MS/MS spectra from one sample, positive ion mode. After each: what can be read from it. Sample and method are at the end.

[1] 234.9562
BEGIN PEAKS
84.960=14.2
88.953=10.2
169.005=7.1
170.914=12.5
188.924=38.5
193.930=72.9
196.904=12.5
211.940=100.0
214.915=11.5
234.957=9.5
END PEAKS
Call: Reads as inorganic or metal-containing ion. Elutes at 720 s.

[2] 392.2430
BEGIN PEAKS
86.097=97.6 C5H12N+
120.081=100.0 C8H10N+
149.024=25.0 C8H5O3+
233.164=45.3
251.179=41.7 C19H23+ (loss of C3H11NO5)
261.161=19.4
310.216=29.2 C21H28NO+ (loss of CH6O4)
328.227=18.6 C21H30NO2+ (loss of CH2O2 + H2O)
373.198=96.7
374.197=53.5
END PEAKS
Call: Tentative composition C22H34NO5+. Elutes at 209 s.

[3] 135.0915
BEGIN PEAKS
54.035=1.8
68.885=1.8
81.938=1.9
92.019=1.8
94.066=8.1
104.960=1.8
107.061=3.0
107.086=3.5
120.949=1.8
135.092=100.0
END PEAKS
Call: Tentative composition C8H11N2+. Elutes at 705 s.

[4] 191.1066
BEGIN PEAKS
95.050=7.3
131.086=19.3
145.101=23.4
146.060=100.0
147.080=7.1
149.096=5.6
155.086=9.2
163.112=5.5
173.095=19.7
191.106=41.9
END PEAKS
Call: Composition C12H15O2+; not identified further. Elutes at 133 s.

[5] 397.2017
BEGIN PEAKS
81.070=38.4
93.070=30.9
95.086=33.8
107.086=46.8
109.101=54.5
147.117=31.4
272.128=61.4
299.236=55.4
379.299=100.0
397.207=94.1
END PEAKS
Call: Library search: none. No formula scored well. Fragments with one fitting formula: 147.117 C11H15+, 109.101 C8H13+, 107.086 C8H11+, 95.086 C7H11+, 93.070 C7H9+, 81.070 C6H9+. Elutes at 241 s.

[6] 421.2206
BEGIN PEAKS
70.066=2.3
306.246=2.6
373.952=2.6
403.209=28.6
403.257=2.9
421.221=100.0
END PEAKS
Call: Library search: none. Ranked ion formulas (unconfirmed): C21H34NaO7+ (45% of fragment height). Neutral losses: H2O to 403.209. Elutes at 174 s.

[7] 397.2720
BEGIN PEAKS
81.070=5.0 C6H9+
95.086=7.4 C7H11+
107.049=8.6 C7H7O+
107.085=7.0 C8H11+
119.085=5.1 C9H11+
145.101=7.5 C11H13+
159.116=5.1 C12H15+
272.128=20.5
280.263=5.4
397.270=100.0 C24H38NaO3+ (precursor)
END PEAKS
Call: Tentative composition C24H38NaO3+. A better scan would help confirm this. Elutes at 294 s.

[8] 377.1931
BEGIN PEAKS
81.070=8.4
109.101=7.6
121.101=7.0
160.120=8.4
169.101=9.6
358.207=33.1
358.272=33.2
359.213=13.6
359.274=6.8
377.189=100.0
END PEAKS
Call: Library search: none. No formula scored well. Fragments with one fitting formula: 169.101 C13H13+, 121.101 C9H13+, 109.101 C8H13+, 81.070 C6H9+. Elutes at 271 s.

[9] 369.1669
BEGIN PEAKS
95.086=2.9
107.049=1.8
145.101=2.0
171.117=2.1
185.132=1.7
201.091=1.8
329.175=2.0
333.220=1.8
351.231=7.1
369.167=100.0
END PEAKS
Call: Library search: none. No formula scored well. Fragments with one fitting formula: 171.117 C13H15+, 145.101 C11H13+, 107.049 C7H7O+, 95.086 C7H11+. Elutes at 239 s.

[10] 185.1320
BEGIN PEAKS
55.055=7.9 C4H7+ (loss of C10H10)
69.070=7.0 C5H9+ (loss of C9H8)
84.960=29.0
97.102=8.6 C7H13+ (loss of C7H4)
102.971=10.0
129.070=10.8 C10H9+ (loss of C4H8)
143.086=30.2 C11H11+ (loss of C3H6)
157.101=12.7 C12H13+ (loss of C2H4)
162.007=15.5
185.132=100.0 C14H17+ (precursor)
END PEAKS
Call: Tentative composition C14H17+. Elutes at 310 s.

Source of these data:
Species: Rattus norvegicus
Instrument: Q Exactive
Material: feces
Extract: methanol-water methanol-water (1:1)
Latitude and longitude as deposited: 42.06 N, 87.67 W
Strain: Sprague Dawley
Time: time point 2
Treatment: prebiotic diet (GOS and polydextrose)
Method: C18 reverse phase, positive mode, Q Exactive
Study: ONR Primary - Stool and Plasma
